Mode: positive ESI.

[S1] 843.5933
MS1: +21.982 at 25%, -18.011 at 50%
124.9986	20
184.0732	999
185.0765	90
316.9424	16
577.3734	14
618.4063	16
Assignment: Tentatively the lipid PC 38:4;O2 (C46H84NO10P, [M+H]+). The selected precursor is its M+1 isotope peak. Elutes at 6.9 min. Energy setting: 30.

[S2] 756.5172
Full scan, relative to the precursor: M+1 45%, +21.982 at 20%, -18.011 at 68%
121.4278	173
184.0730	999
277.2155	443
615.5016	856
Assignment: Ion formula probably C41H75NO9P+. Class: Glycerophospholipids. This scan alone may not settle the call. Elutes at 6.9 min. Energy setting: 30.
Peak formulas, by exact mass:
- 184.0730 C5H15NO4P+
- 277.2155 C18H29O2+

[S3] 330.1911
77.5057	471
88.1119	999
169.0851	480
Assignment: Ion formula probably C16H28NO6+. The spectrum may be mixed. Elutes at 6.9 min. Energy setting: 30.
Peak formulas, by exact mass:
- 88.1119 C5H14N+
- 169.0851 C9H13O3+

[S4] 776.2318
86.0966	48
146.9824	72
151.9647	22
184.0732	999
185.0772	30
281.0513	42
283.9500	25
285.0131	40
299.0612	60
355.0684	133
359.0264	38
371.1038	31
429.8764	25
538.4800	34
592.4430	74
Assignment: Likely siloxane background ion. This scan alone may not settle the call. The spectrum may be mixed. Elutes at 6.9 min. Energy setting: 30.

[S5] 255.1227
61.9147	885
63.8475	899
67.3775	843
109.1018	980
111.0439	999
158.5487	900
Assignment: Composition C13H19O5+; not identified further. This scan alone may not settle the call. Some main peaks are unassigned, so the spectrum may be mixed. The spectrum may be mixed. Elutes at 6.9 min. Energy setting: 30.

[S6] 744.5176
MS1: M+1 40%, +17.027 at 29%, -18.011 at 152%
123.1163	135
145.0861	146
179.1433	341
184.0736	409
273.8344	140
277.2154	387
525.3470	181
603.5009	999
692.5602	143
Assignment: Ion formula probably C40H75NO9P+. Elutes at 6.9 min. Energy setting: 30.

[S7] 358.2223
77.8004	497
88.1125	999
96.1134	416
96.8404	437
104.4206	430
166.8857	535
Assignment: Ion formula probably C18H32NO6+. This scan alone may not settle the call. Some main peaks are unassigned, so the spectrum may be mixed. The spectrum may be mixed. Elutes at 6.9 min. Energy setting: 30.

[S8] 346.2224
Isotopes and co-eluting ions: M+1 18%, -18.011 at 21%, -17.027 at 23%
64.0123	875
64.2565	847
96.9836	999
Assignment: Composition C17H32NO6+; not identified further. This scan alone may not settle the call. Some main peaks are unassigned, so the spectrum may be mixed. Elutes at 6.9 min. Energy setting: 30.

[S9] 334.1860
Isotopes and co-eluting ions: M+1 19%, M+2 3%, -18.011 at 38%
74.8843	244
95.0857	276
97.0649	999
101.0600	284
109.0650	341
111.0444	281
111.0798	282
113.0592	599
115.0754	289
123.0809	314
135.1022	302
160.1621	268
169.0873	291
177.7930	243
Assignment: Likely formula C15H24O7 ([M+NH4]+, ion C15H28NO7+). Elutes at 6.9 min. Energy setting: 30.
Peak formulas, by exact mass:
- 95.0857 C7H11+
- 97.0649 C6H9O+
- 101.0600 C5H9O2+
- 109.0650 C7H9O+
- 111.0444 C6H7O2+
- 111.0798 C7H11O+
- 113.0592 C6H9O2+
- 115.0754 C6H11O2+
- 123.0809 C8H11O+
- 135.1022 C6H15O3+

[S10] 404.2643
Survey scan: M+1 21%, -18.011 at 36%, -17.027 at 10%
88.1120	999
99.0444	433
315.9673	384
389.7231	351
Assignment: Ion formula probably C20H38NO7+. Elutes at 6.9 min. Energy setting: 30.
Peak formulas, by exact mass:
- 88.1120 C5H14N+
- 99.0444 C5H7O2+

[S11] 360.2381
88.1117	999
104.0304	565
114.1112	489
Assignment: Ion formula probably C18H34NO6+. This scan alone may not settle the call. The spectrum may be mixed. Elutes at 6.9 min. Energy setting: 30.

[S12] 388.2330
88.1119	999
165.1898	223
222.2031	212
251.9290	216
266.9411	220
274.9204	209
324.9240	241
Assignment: Ion formula probably C19H34NO7+. This scan alone may not settle the call. The spectrum may be mixed. Elutes at 6.9 min. Energy setting: 30.

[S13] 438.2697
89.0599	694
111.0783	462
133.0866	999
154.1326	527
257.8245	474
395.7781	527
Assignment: Ion formula probably C20H40NO9+. This spectrum alone may not be enough to confirm it. Some main peaks are unassigned, so the spectrum may be mixed. The spectrum may be mixed. Elutes at 6.9 min. Energy setting: 30.

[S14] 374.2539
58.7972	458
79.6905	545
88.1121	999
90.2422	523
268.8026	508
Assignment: Ion formula probably C19H36NO6+. This scan alone may not settle the call. Some main peaks are unassigned, so the spectrum may be mixed. The spectrum may be mixed. Elutes at 6.9 min. Energy setting: 30.

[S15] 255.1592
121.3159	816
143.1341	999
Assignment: Ion formula probably C14H23O4+. This scan alone may not settle the call. Some main peaks are unassigned, so the spectrum may be mixed. The spectrum may be mixed. Elutes at 7.0 min. Energy setting: 30.

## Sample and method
Sample origin: Caenorhabditis elegans
Acquired on: Thermo Orbitrap ID-X Tribrid
Medium: NGM plates with OP50, 51 mM NaCl
Time: day 1 adult
Method: positive mode lipidomics, C18
Material: whole worms (day 1 adults)
Genotype: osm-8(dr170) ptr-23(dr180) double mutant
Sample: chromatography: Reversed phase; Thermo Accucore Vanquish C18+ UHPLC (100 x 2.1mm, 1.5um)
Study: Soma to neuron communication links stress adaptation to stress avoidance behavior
